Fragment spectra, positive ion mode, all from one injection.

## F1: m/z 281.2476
85.0283 : 51.0 <C4H5O2+ loss of C14H28>
85.1007 : 4.5 <C6H13+ loss of C12H20O2>
109.1015 : 6.3 <C8H13+ loss of C10H20O2>
139.1108 : 4.7 <C9H15O+ loss of C9H18O>
205.1921 : 10.7
223.2050 : 10.4 <C15H27O+ loss of C3H6O>
237.2214 : 6.1 <C16H29O+ loss of C2H4O>
241.2523 : 6.4
263.2372 : 3.8 <C18H31O+ loss of H2O>
281.2470 : 100.0 <precursor>
Likely formula C18H32O2 ([M+H]+, ion C18H33O2+). tR 6.4 min.
Structure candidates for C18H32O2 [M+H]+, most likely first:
- CCCCCCCCCCCCC1CC(=O)C=C(C)O1 (in silico): 0.19
- 5,5-dihexylcyclohexane-1,3-dione, CCCCCCC1(CCCCCC)CC(=O)CC(=O)C1: 0.05
- other: 0.76

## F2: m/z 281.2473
85.0288 : 38.1 <C4H5O2+ loss of C14H28>
95.0862 : 6.0 <C7H11+ loss of C11H22O2>
109.1012 : 4.0 <C8H13+ loss of C10H20O2>
113.0590 : 4.3 <C6H9O2+ loss of C12H24>
121.1008 : 6.0 <C9H13+ loss of C9H20O2>
127.0780 : 3.0
149.1359 : 3.2
205.1953 : 6.0 <C15H25+ loss of C3H8O2>
223.2068 : 11.4 <C15H27O+ loss of C3H6O>
281.2479 : 100.0 <precursor>
Likely formula C18H32O2 ([M+H]+, ion C18H33O2+). tR 6.4 min.
Structure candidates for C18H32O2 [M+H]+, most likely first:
- CCCCCCCCCCCCC1CC(=O)C=C(C)O1 (in silico): 0.14
- 5,5-dihexylcyclohexane-1,3-dione, CCCCCCC1(CCCCCC)CC(=O)CC(=O)C1: 0.04
- other: 0.82

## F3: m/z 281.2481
81.0689 : 4.1 <C6H9+>
85.0284 : 48.2 <C4H5O2+ loss of C14H28>
86.0328 : 5.7
93.0693 : 3.8 <C7H9+ loss of C11H24O2>
97.1034 : 4.1
109.1009 : 10.3 <C8H13+ loss of C10H20O2>
121.1003 : 7.2 <C9H13+ loss of C9H20O2>
205.1929 : 7.2
223.2060 : 4.2 <C15H27O+ loss of C3H6O>
281.2478 : 100.0 <precursor>
Likely formula C18H32O2 ([M+H]+, ion C18H33O2+). tR 6.4 min.
Structure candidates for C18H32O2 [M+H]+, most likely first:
- CCCCCCCCCCCCC1CC(=O)C=C(C)O1 (in silico): 0.14
- 5,5-dihexylcyclohexane-1,3-dione, CCCCCCC1(CCCCCC)CC(=O)CC(=O)C1: 0.04
- other: 0.82

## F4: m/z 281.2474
81.0685 : 5.6
83.0862 : 5.3 <C6H11+ loss of C12H22O2>
85.0287 : 81.0 <C4H5O2+ loss of C14H28>
86.0319 : 5.4
97.1000 : 6.6 <C7H13+ loss of C11H20O2>
205.1952 : 8.3 <C15H25+ loss of C3H8O2>
237.2212 : 3.9 <C16H29O+ loss of C2H4O>
281.2484 : 100.0 <precursor>
Likely formula C18H32O2 ([M+H]+, ion C18H33O2+). tR 6.4 min.
Structure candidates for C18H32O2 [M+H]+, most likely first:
- CCCCCCCCCCCCC1CC(=O)C=C(C)O1 (in silico): 0.14
- 5,5-dihexylcyclohexane-1,3-dione, CCCCCCC1(CCCCCC)CC(=O)CC(=O)C1: 0.04
- other: 0.82

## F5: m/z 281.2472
81.0693 : 4.8 <C6H9+>
83.0886 : 6.6
85.0284 : 53.9 <C4H5O2+ loss of C14H28>
97.1015 : 7.6 <C7H13+ loss of C11H20O2>
133.0984 : 3.7
205.1946 : 7.1 <C15H25+ loss of C3H8O2>
223.2062 : 7.1 <C15H27O+ loss of C3H6O>
239.2389 : 4.6
263.2335 : 3.5
281.2466 : 100.0 <precursor>
Likely formula C18H32O2 ([M+H]+, ion C18H33O2+). tR 6.4 min.

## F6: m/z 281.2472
85.0283 : 64.2 <C4H5O2+ loss of C14H28>
85.1005 : 5.4 <C6H13+ loss of C12H20O2>
97.0678 : 5.1
97.0986 : 6.3
123.1185 : 5.9
135.1150 : 6.9
149.1305 : 5.1
205.1939 : 12.5 <C15H25+ loss of C3H8O2>
223.2047 : 5.2 <C15H27O+ loss of C3H6O>
281.2481 : 100.0
Likely formula C18H32O2 ([M+H]+, ion C18H33O2+). tR 6.4 min.
Structure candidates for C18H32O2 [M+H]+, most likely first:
- CCCCCCCCCCCCC1CC(=O)C=C(C)O1 (in silico): 0.14
- 5,5-dihexylcyclohexane-1,3-dione, CCCCCCC1(CCCCCC)CC(=O)CC(=O)C1: 0.04
- other: 0.82

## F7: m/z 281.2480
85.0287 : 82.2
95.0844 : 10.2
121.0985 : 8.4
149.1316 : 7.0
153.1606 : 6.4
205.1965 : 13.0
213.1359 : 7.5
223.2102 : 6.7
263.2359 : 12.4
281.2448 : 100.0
Mass differences fit H2O to 263.2359. Candidate ion formulas, none certain: C18H33O2+ (35% of fragment height). Under C18H33O2+: peaks explained: 263.2359 C18H31O+, 149.1316 C11H17+, 95.0844 C7H11+, 85.0287 C4H5O2+. tR 6.5 min.

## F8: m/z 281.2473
83.0847 : 14.3 <C6H11+ loss of C12H22O2>
85.0277 : 66.0 <C4H5O2+ loss of C14H28>
97.0673 : 8.3
97.1004 : 10.1 <C7H13+ loss of C11H20O2>
113.0609 : 7.9
121.0987 : 8.6
123.1209 : 7.7
205.1940 : 15.6 <C15H25+ loss of C3H8O2>
239.2333 : 14.7
281.2485 : 100.0 <precursor>
Likely formula C18H32O2 ([M+H]+, ion C18H33O2+). tR 6.6 min.
Structure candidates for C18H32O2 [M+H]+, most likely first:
- CCCCCCCCCCCCC1CC(=O)C=C(C)O1 (in silico): 0.14
- 5,5-dihexylcyclohexane-1,3-dione, CCCCCCC1(CCCCCC)CC(=O)CC(=O)C1: 0.04
- other: 0.82

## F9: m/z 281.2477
81.0688 : 6.6 <C6H9+>
85.0285 : 78.4 <C4H5O2+ loss of C14H28>
85.1013 : 5.2 <C6H13+ loss of C12H20O2>
95.0875 : 6.8
107.0847 : 5.3 <C8H11+ loss of C10H22O2>
135.1120 : 10.2
205.1973 : 9.6
224.2153 : 6.1
239.2361 : 11.7 <C16H31O+ loss of C2H2O>
281.2462 : 100.0 <precursor>
Likely formula C18H32O2 ([M+H]+, ion C18H33O2+). A better scan would help confirm this. tR 6.6 min.
Structure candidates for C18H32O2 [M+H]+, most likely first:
- CCCCCCCCCCCCC1CC(=O)C=C(C)O1 (in silico): 0.11
- 5,5-dihexylcyclohexane-1,3-dione, CCCCCCC1(CCCCCC)CC(=O)CC(=O)C1: 0.08
- [(1E,6E)-hexadeca-1,6-dienyl] acetate, CCCCCCCCCC=CCCCC=COC(C)=O: 0.03
- other: 0.78

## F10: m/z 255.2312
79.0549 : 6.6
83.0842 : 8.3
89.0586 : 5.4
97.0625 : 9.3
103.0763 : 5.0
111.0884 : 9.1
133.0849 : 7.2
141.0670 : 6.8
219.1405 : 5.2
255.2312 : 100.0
Best ion formula, uncertain: C16H31O2+. A better scan would help confirm this. tR 6.6 min.

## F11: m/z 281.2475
81.0692 : 6.1 <C6H9+>
85.0279 : 39.6 <C4H5O2+ loss of C14H28>
95.0850 : 6.7 <C7H11+ loss of C11H22O2>
97.1021 : 5.8
99.0810 : 4.6 <C6H11O+ loss of C12H22O>
123.1164 : 4.5 <C9H15+ loss of C9H18O2>
205.1918 : 5.5
237.2241 : 6.7
263.2349 : 8.4 <C18H31O+ loss of H2O>
281.2482 : 100.0 <precursor>
Likely formula C18H32O2 ([M+H]+, ion C18H33O2+). tR 6.6 min.
Structure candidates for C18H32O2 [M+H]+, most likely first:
- CCCCCCCCCCCCC1CC(=O)C=C(C)O1 (in silico): 0.12
- 5,5-dihexylcyclohexane-1,3-dione, CCCCCCC1(CCCCCC)CC(=O)CC(=O)C1: 0.09
- [(1E,6E)-hexadeca-1,6-dienyl] acetate, CCCCCCCCCC=CCCCC=COC(C)=O: 0.04
- other: 0.75

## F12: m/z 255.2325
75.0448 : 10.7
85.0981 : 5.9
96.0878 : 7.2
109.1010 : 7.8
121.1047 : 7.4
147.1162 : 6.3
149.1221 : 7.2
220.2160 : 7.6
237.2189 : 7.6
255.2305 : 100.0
Best ion formula, uncertain: C16H31O2+. tR 6.7 min.

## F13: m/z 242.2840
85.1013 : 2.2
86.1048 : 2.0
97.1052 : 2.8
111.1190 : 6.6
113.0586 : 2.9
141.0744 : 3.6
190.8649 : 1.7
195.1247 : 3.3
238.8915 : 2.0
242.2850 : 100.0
Composition C16H36N+; not identified further. tR 6.7 min.

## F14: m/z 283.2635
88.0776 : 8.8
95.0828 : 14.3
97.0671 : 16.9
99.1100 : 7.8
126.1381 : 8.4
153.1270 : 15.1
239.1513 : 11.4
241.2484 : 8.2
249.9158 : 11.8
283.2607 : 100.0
Best ion formula, uncertain: C18H35O2+. tR 6.7 min.

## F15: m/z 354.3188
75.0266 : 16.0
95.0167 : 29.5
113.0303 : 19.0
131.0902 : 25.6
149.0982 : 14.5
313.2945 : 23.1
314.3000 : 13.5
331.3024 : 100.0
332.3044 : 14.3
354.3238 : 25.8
Not annotated. tR 6.7 min.

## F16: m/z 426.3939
107.0835 : 7.3
184.1334 : 38.2 <C10H18NO2+>
242.2822 : 16.3
243.2945 : 10.8
335.3306 : 7.5 <C23H43O+ loss of C3H9NO2>
349.3447 : 7.1 <C24H45O+ loss of C2H7NO2>
380.3935 : 6.2
408.3840 : 100.0 <C26H50NO2+ loss of H2O>
409.3810 : 22.7
426.3985 : 18.5 <precursor>
Best ion formula, uncertain: C26H52NO3+. A better scan would help confirm this. tR 6.7 min.

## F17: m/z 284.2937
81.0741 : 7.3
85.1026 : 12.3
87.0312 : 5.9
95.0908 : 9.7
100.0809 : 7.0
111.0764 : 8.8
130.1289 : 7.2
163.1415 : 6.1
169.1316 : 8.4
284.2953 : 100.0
Best ion formula, uncertain: C18H38NO+. tR 6.8 min.

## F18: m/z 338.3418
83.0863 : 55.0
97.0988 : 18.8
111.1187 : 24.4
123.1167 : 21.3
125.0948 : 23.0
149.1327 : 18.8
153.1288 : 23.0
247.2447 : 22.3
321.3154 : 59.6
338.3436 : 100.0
A weak lead: FA 22:1 amide, C22H43NO, [M+H]+. tR 6.8 min.

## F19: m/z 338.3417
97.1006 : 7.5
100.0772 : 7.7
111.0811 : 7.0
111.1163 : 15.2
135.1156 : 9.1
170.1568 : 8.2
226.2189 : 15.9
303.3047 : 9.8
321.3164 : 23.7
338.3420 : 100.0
Probably FA 22:1 amide, C22H43NO, as [M+H]+. tR 6.9 min.

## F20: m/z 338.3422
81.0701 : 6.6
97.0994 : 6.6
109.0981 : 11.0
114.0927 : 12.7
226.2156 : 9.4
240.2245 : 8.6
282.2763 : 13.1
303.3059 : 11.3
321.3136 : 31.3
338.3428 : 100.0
Probably FA 22:1 amide, C22H43NO, as [M+H]+. tR 6.9 min.

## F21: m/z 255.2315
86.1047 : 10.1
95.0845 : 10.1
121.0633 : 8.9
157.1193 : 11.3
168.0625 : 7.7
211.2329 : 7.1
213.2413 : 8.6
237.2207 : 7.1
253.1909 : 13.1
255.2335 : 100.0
Best ion formula, uncertain: C16H31O2+. tR 6.9 min.

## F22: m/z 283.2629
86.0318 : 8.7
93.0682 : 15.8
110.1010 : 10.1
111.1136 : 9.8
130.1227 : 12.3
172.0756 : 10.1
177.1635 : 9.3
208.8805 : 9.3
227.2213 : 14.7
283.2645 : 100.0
Best ion formula, uncertain: C18H35O2+. tR 6.9 min.

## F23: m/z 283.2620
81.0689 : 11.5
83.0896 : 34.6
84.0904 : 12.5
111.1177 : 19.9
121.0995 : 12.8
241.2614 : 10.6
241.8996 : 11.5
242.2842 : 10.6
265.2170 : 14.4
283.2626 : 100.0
Composition C18H35O2+; not identified further. A better scan would help confirm this. tR 6.9 min.

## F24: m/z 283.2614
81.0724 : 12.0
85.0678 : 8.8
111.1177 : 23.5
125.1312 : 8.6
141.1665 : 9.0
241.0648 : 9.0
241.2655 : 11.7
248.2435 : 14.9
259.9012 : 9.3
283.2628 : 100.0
Composition C18H35O2+; not identified further. A better scan would help confirm this. tR 6.9 min.

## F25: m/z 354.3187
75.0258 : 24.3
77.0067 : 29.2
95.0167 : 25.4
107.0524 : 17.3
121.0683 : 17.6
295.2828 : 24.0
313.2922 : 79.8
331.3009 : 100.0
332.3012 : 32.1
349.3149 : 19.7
Unknown. tR 7.0 min.

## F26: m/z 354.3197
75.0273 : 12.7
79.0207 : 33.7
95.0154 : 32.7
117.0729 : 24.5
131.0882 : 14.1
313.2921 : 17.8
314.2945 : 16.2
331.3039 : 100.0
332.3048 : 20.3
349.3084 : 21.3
Unknown. tR 7.1 min.

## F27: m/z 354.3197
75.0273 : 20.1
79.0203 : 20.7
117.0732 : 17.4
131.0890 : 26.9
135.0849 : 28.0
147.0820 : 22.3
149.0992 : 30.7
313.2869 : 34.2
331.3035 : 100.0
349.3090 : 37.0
No annotation. tR 7.1 min.

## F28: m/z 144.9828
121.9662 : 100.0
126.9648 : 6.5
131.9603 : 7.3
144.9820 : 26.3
Likely inorganic or metal-containing ion. tR 7.1 min.

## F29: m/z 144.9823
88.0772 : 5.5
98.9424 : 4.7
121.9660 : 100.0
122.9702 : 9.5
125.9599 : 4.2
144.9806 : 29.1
Best ion formula, uncertain: C5H2N2NaS+. A better scan would help confirm this. Much of the strong signal is not assigned to this ion. tR 7.2 min.

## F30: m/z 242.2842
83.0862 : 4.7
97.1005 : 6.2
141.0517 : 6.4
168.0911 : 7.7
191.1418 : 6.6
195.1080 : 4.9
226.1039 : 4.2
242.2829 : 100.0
Best ion formula, uncertain: C16H36N+. tR 7.2 min.

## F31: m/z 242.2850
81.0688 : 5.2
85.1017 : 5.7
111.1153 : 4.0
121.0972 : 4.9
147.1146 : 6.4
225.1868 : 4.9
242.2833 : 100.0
Best ion formula, uncertain: C16H36N+. tR 7.2 min.

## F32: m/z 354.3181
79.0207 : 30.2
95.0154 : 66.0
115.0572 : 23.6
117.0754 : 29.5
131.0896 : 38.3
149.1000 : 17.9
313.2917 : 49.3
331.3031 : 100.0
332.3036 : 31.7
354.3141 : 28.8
No annotation. tR 7.2 min.

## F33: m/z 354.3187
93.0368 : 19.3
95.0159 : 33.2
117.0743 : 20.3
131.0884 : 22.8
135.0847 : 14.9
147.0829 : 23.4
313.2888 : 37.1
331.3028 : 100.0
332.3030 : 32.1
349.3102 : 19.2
Unassigned. tR 7.3 min.

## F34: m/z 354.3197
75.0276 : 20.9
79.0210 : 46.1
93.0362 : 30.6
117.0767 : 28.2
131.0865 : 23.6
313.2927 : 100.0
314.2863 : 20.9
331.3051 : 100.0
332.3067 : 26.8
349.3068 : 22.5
Unknown. tR 7.3 min.

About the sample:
Acquired on: maXis
Run type: blank
Project: AMG 500 09202016
Repository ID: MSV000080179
